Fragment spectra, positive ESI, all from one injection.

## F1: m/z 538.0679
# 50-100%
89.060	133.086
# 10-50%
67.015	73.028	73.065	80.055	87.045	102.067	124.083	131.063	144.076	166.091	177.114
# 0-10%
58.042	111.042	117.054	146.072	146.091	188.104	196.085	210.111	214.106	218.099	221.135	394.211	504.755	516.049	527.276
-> No confident formula. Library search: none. Retention time: 13.0 min.

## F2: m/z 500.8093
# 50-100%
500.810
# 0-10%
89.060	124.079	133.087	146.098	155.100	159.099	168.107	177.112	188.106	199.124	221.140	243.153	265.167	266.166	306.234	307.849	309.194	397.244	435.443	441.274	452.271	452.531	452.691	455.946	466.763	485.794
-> No confident formula. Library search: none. Retention time: 13.0 min.

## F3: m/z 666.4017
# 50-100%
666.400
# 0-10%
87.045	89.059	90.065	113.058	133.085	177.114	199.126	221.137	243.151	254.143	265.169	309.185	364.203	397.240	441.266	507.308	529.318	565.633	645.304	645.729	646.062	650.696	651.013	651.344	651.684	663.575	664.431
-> No confident formula. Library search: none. Retention time: 12.9 min.

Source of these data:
Source: Mus musculus
Acquired on: 6545 Q-TOF LC/MS
Study design: Bronchoalveolar lavage fluid from mice with or without induced acute respiratory distress syndrome (ARDS) was profiled by untargeted LC-MS/MS. ARDS mice received sham, LPS, or engineered extracellular vesicles (IL4 or IL10) treatments, compared with healthy controls.
Material: bronchoalveolar lavage fluid
Extract: chloroform-methanol-water (1:3:1)
Treatment: no ARDS, untreated
Health: healthy
Latitude and longitude as deposited: 40.00 N, 83.02 W
Dataset: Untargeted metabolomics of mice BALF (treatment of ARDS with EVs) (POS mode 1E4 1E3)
